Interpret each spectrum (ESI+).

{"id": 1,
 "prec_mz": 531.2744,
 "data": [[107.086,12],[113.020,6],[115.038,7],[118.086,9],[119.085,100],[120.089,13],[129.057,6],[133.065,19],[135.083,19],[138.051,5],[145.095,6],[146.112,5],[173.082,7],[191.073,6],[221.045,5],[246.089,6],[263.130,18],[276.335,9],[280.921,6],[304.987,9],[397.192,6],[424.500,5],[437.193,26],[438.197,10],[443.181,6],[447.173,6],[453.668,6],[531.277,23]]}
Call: Formula: undetermined. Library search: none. tR 218 s.

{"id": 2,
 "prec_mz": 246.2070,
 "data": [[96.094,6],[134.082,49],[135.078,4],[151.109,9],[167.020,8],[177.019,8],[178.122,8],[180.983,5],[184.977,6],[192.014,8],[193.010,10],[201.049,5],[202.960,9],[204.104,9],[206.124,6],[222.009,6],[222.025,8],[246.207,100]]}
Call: Tentative composition C13H28NO3+. This scan alone may not settle the call. tR 160 s.

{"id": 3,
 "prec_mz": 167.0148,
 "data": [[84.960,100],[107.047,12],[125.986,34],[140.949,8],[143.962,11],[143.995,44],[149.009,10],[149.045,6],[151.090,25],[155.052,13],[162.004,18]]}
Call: Likely manganese adduct ion: MnC6H10NO+. tR 180 s.

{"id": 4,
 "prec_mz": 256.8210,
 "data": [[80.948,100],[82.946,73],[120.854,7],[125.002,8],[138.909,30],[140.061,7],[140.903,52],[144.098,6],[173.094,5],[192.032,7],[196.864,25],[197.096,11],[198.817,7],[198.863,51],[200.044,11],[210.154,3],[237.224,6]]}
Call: Reads as inorganic or metal-containing ion. tR 18 s.

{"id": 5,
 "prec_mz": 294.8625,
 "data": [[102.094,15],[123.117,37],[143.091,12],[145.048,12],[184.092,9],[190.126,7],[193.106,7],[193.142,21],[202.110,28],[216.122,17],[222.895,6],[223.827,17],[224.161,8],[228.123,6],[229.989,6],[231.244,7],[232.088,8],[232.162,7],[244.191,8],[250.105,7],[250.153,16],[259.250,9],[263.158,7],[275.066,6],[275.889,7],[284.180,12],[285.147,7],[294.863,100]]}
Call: Formula: undetermined. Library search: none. tR 125 s.

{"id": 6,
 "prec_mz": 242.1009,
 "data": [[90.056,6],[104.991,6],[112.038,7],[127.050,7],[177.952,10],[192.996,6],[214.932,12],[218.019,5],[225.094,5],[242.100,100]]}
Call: Composition C9H17NNaO5+; not identified further. This ion alone may not settle the call. tR 106 s.

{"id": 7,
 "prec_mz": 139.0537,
 "data": [[79.020,100,"C2H7OS+"],[80.947,24],[83.008,13],[95.969,5],[128.004,5],[128.023,23],[128.986,9],[139.051,10,"C3H11N2O2S+ precursor"]]}
Call: Tentative composition C3H11N2O2S+. This scan alone may not settle the call. tR 22 s.

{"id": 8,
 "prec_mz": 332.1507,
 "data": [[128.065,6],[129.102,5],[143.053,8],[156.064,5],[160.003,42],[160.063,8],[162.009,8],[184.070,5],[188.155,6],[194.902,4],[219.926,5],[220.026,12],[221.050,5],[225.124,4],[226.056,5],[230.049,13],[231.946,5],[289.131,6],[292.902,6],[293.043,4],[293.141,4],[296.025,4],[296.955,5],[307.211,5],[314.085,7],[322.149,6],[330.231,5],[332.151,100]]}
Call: Formula: undetermined. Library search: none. tR 164 s.

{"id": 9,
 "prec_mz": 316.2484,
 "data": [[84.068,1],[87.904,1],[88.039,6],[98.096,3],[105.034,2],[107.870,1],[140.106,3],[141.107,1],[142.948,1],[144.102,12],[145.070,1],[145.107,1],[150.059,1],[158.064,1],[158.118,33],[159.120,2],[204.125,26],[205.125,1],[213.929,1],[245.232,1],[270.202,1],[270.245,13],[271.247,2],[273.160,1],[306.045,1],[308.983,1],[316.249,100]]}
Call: Tentative composition C17H34NO4+. This scan alone may not settle the call. tR 178 s.

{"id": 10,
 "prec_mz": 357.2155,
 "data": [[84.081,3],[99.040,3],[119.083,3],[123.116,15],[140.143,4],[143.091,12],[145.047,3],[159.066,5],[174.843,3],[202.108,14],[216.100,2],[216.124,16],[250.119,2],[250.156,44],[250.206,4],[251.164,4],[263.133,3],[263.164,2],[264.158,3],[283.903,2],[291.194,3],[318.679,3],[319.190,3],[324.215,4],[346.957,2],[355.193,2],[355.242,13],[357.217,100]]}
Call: Formula: undetermined. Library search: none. tR 135 s.

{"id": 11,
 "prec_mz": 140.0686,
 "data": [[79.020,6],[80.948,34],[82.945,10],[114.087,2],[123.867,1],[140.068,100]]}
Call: Tentative composition C5H11NNaO2+. This ion alone may not settle the call. tR 17 s.

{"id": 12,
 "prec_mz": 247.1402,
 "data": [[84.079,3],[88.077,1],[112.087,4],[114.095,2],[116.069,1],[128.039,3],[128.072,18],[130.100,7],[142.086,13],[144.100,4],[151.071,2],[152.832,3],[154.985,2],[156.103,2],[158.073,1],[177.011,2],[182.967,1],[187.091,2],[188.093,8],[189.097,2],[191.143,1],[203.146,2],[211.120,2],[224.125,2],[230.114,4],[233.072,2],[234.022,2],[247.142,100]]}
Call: Formula: undetermined. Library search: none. tR 149 s.

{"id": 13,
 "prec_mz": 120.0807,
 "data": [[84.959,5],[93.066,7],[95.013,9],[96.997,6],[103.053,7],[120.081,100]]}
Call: Composition C8H10N+; not identified further. tR 65 s.

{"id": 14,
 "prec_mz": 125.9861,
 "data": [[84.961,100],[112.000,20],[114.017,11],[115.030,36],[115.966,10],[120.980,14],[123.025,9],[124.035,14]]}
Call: Reads as inorganic or metal-containing ion. tR 153 s.

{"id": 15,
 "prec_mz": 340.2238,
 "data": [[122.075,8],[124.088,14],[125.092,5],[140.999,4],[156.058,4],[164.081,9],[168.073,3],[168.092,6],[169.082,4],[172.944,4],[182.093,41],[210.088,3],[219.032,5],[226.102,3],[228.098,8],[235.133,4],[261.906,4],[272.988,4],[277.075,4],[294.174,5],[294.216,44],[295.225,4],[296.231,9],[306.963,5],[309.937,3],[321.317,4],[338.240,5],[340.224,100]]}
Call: Losses from the precursor: CH2O2 to 294.216. Formula candidates: C17H30N3O4+ (53% of fragment height). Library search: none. tR 148 s.

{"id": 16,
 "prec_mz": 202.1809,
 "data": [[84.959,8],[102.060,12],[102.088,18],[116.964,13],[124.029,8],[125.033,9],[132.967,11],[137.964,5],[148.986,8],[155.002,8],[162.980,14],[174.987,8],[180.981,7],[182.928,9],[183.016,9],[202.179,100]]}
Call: Tentative composition C11H24NO2+. This spectrum alone may not be enough to confirm it. tR 32 s.

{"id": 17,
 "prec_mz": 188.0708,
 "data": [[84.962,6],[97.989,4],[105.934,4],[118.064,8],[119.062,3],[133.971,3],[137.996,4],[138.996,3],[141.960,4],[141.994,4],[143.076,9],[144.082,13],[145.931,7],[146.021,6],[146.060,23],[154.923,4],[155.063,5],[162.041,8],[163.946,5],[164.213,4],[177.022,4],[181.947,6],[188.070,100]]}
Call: Composition C11H10NO2+; not identified further. tR 111 s.

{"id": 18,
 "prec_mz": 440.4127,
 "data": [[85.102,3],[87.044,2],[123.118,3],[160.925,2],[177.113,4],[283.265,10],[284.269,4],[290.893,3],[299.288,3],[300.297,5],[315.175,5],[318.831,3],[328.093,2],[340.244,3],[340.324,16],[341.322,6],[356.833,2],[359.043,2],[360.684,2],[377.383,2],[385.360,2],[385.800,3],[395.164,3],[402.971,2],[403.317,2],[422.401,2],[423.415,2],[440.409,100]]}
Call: Tentative composition C27H54NO3+. This scan alone may not settle the call. tR 328 s.

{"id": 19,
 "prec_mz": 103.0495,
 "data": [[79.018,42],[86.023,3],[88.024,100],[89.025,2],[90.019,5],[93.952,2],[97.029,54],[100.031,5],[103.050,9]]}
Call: Tentative composition C3H7N2O2+. This scan alone may not settle the call. Much of the strong signal is not assigned to this ion. tR 285 s.

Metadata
Species: Mus musculus
Mass spectrometer: Bruker impact HD (Q-TOF)
Sample metadata: time: embryonic day 15.5
Study: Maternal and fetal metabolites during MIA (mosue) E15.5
Keywords: pregnancy, microbiome, fetomaternal, E15.5
